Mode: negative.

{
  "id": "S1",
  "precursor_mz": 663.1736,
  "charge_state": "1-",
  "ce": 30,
  "peakList": {"80.9650": [100, "HO3S-"], "113.0242": [13, "C5H5O3-"], "152.9958": 4, "165.0555": [33, "C9H9O3-"], "175.0246": [4, "C6H7O6-"], "193.0339": 6, "195.0659": [45, "C10H11O4-"], "207.0659": [11, "C11H11O4-"], "218.0584": 5, "283.0816": [17, "C13H15O7-"], "336.1002": 8, "352.0937": 4, "354.1104": 9, "355.1178": [44, "C20H19O6-"], "367.1180": [56, "C21H19O6-"], "368.1208": 4, "379.2117": 12, "487.2365": 27, "503.1683": 10, "533.1823": 14, "551.1895": 18, "581.2005": [22, "C31H33O11- loss of H2O3S"], "663.1661": [11, "precursor"]}
}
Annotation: C31H35O14S-; most likely C31H36O14S as [M-H]-. No structure assigned. Confidence 0.80. Retention 220 s.

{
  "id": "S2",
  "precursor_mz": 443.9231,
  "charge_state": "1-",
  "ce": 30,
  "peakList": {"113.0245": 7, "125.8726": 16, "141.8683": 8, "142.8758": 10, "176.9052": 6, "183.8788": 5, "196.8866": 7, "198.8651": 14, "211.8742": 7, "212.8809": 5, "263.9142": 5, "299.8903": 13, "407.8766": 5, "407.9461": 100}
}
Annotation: Likely inorganic or metal-containing ion. Confidence 0.65. Retention 221 s.

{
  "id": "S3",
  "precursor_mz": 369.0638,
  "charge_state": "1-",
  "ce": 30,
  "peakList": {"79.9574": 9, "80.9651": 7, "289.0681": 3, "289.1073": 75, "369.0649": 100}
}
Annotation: Mass differences fit SO3 to 289.1073. Candidate ion formulas, none certain: C16H17O8S- (score 0.32, explains 54%). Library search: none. Retention 221 s.

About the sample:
Sample origin: Mus musculus
Mass spectrometer: Thermo Orbitrap Exploris 120
Material: ileal contents
Dose: 0 mg/kg
Extract: 80% methanol-water
Strain: C57BL/6J
Treatment: saline control (gavage)
Time: 8 weeks
Title: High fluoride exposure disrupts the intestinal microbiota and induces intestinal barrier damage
